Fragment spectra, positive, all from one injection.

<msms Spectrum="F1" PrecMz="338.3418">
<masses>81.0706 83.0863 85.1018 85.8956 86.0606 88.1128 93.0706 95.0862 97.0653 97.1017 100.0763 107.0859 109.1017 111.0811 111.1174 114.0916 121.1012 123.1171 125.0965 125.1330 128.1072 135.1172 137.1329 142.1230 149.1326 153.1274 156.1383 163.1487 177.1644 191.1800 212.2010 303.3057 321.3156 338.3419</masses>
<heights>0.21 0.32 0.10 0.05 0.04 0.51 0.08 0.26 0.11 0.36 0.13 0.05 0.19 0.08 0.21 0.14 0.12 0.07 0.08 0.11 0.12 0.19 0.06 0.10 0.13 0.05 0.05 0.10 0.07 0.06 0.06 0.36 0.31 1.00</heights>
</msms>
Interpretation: C22H44NO+; most likely C22H43NO as [M+H]+. No structure assigned. Class: Fatty Acyls. Retention 1047 s. CE 25.
Peaks: 81.0706: C6H9+; 83.0863: C6H11+; 85.1018: C6H13+; 86.0606: C4H8NO+; 88.1128: C5H14N+; 93.0706: C7H9+; 95.0862: C7H11+; 97.0653: C6H9O+; 97.1017: C7H13+; 100.0763: C5H10NO+; 107.0859: C8H11+; 109.1017: C8H13+; 111.0811: C7H11O+; 111.1174: C8H15+; 114.0916: C6H12NO+; 121.1012: C9H13+; 123.1171: C9H15+; 125.0965: C8H13O+; 125.1330: C9H17+; 128.1072: C7H14NO+; 135.1172: C10H15+; 137.1329: C10H17+; 142.1230: C8H16NO+; 149.1326: C11H17+; 153.1274: C10H17O+; 156.1383: C9H18NO+; 163.1487: C12H19+; 177.1644: C13H21+; 212.2010: C13H26NO+; 303.3057: C22H39+ (loss of H2O + NH3); 338.3419: precursor

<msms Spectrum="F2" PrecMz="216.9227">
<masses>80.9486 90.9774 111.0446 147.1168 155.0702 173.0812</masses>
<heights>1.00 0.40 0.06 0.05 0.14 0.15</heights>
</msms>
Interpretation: Likely salt cluster ion: C2H2O4ClNa4+. Retention 1045 s. CE 25.

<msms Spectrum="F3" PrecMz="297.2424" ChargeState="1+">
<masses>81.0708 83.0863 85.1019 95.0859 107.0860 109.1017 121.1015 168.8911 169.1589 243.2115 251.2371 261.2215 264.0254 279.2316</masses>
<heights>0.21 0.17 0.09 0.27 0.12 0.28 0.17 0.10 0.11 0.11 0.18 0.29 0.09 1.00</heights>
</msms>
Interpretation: The ion is C18H33O3+. Retention 1037 s. CE 25.

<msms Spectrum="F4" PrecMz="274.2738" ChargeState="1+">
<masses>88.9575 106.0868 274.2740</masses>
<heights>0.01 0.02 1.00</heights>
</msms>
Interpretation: Ion formula probably C16H36NO2+. A better scan would help confirm this. Retention 1035 s. CE 25.
Peaks: 106.0868: C4H12NO2+; 274.2740: precursor

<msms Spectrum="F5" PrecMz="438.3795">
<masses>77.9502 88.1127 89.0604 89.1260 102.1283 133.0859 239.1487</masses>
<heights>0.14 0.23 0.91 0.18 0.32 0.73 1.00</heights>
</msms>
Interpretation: The ion is C23H52NO6+. Class: Organooxygen compounds. Retention 1043 s. CE 25.

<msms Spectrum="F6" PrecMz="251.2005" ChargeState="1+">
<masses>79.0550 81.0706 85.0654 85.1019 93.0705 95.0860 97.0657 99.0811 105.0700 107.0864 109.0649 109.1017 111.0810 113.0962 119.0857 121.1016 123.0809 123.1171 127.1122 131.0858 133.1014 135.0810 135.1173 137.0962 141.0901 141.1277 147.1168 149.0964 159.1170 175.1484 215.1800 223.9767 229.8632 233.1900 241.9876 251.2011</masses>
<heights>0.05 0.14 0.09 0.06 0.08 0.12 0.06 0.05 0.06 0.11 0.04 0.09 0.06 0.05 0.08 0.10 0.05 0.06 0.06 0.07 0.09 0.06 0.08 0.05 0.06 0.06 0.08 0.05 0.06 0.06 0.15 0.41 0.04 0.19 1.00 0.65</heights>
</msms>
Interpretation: The ion is C16H27O2+. Retention 1049 s. CE 25.

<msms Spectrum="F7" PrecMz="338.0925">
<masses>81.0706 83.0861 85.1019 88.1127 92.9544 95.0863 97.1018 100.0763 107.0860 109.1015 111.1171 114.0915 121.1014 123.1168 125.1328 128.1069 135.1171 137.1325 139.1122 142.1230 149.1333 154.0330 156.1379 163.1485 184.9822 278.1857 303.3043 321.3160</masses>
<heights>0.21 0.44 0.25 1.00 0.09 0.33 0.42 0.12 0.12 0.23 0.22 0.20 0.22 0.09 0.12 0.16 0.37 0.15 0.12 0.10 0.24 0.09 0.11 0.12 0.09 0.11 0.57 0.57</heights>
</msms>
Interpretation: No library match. No formula scored well. Low-mass fragments fit 142.1230 C8H16NO+, 139.1122 C9H15O+, 135.1171 C10H15+, 125.1328 C9H17+, 121.1014 C9H13+, 114.0915 C6H12NO+, 111.1171 C8H15+, 109.1015 C8H13+, 107.0860 C8H11+, 100.0763 C5H10NO+, 97.1018 C7H13+, 95.0863 C7H11+, 88.1127 C5H14N+, 85.1019 C6H13+, 83.0861 C6H11+, 81.0706 C6H9+. The spectrum may be mixed. Retention 1041 s. CE 25.

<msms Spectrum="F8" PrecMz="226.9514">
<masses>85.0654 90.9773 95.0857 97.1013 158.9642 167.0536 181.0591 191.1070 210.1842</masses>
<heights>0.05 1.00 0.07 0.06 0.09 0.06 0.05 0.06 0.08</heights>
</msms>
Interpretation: Likely salt cluster ion: C3HO4F3Na3+. Retention 1051 s. CE 25.

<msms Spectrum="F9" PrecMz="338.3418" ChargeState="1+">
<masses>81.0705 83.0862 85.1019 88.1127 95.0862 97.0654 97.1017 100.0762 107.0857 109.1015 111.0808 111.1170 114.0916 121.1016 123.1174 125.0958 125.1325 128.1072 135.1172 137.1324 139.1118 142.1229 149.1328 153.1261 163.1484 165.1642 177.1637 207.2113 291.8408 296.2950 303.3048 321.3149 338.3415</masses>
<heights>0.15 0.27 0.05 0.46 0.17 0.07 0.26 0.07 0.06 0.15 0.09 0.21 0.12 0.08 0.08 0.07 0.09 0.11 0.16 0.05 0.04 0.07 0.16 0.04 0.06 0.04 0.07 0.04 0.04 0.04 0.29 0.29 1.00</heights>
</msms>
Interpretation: C22H44NO+; most likely C22H43NO as [M+H]+. No structure assigned. Class: Fatty Acyls. Retention 1054 s. CE 25.
Peaks: 81.0705: C6H9+; 83.0862: C6H11+; 85.1019: C6H13+; 88.1127: C5H14N+; 95.0862: C7H11+; 97.0654: C6H9O+; 97.1017: C7H13+; 100.0762: C5H10NO+; 107.0857: C8H11+; 109.1015: C8H13+; 111.0808: C7H11O+; 111.1170: C8H15+; 114.0916: C6H12NO+; 121.1016: C9H13+; 123.1174: C9H15+; 125.0958: C8H13O+; 125.1325: C9H17+; 128.1072: C7H14NO+; 135.1172: C10H15+; 137.1324: C10H17+; 139.1118: C9H15O+; 142.1229: C8H16NO+; 149.1328: C11H17+; 163.1484: C12H19+; 165.1642: C12H21+; 207.2113: C15H27+; 338.3415: precursor

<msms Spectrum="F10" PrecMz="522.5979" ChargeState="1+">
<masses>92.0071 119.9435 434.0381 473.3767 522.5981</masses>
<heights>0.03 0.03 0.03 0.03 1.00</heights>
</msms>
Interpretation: Ion formula probably C36H76N+. Retention 1053 s. CE 25.

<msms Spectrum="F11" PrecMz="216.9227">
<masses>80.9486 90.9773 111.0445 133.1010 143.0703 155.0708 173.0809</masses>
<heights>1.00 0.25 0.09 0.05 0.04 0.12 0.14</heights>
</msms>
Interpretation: Likely salt cluster ion: C2H2O4ClNa4+. Retention 1036 s. CE 25.

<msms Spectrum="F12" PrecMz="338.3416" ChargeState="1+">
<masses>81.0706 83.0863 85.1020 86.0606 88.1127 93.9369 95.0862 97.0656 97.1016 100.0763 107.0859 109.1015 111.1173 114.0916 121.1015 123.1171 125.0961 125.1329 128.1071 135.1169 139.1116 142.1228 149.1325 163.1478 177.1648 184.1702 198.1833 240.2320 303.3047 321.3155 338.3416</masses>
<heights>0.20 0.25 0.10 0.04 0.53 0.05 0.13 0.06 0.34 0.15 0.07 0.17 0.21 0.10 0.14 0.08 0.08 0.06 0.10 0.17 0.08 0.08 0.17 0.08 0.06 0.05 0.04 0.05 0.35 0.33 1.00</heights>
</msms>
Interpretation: C22H44NO+; most likely C22H43NO as [M+H]+. No structure assigned. Class: Fatty Acyls. Retention 1040 s. CE 25.
Peaks: 81.0706: C6H9+; 83.0863: C6H11+; 85.1020: C6H13+; 86.0606: C4H8NO+; 88.1127: C5H14N+; 95.0862: C7H11+; 97.0656: C6H9O+; 97.1016: C7H13+; 100.0763: C5H10NO+; 107.0859: C8H11+; 109.1015: C8H13+; 111.1173: C8H15+; 114.0916: C6H12NO+; 121.1015: C9H13+; 123.1171: C9H15+; 125.0961: C8H13O+; 125.1329: C9H17+; 128.1071: C7H14NO+; 135.1169: C10H15+; 139.1116: C9H15O+; 142.1228: C8H16NO+; 149.1325: C11H17+; 177.1648: C13H21+; 184.1702: C11H22NO+; 338.3416: precursor

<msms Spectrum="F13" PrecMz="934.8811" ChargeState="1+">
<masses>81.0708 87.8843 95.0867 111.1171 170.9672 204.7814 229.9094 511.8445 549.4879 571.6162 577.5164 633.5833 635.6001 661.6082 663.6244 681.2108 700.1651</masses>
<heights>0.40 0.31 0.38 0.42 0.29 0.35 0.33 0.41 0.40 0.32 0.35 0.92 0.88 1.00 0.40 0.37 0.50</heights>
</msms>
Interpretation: The ion is C59H116NO6+. Retention 1044 s. CE 25.

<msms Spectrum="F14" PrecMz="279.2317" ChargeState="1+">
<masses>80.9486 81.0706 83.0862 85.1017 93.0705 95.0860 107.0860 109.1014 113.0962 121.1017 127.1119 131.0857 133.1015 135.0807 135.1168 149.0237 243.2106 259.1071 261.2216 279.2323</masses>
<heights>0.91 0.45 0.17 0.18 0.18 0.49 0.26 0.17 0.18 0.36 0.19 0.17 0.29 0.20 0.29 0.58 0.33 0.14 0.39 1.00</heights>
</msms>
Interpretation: The ion is C18H31O2+. Retention 1037 s. CE 25.
Peaks: 81.0706: C6H9+; 83.0862: C6H11+; 85.1017: C6H13+; 93.0705: C7H9+; 95.0860: C7H11+; 107.0860: C8H11+; 109.1014: C8H13+; 113.0962: C7H13O+; 121.1017: C9H13+; 127.1119: C8H15O+; 131.0857: C10H11+; 133.1015: C10H13+; 135.0807: C9H11O+; 135.1168: C10H15+; 279.2323: precursor

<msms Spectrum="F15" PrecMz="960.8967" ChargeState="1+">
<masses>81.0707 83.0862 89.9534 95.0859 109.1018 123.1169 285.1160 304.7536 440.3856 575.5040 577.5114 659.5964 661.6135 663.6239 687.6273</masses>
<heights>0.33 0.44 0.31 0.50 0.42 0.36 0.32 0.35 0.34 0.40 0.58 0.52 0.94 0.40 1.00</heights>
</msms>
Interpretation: The ion is C61H118NO6+. Retention 1044 s. CE 25.

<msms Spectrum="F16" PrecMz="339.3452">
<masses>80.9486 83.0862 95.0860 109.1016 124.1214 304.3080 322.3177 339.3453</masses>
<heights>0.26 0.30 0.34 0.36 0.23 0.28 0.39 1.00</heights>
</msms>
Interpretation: The ion is C22H44NO+. The selected precursor is its M+1 isotope peak. Retention 1038 s. CE 25.

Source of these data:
Species: Homo sapiens
MS platform: Thermo Q Exactive Orbitrap
This injection: blank or medium control
Material: renal cancer cells
Extract: methanol-chloroform lipid extraction
Strain: RCC4
Genotype: control shRNA (shNC)
Method: positive ion mode
Medium: DMEM with 10% fetal bovine serum
Data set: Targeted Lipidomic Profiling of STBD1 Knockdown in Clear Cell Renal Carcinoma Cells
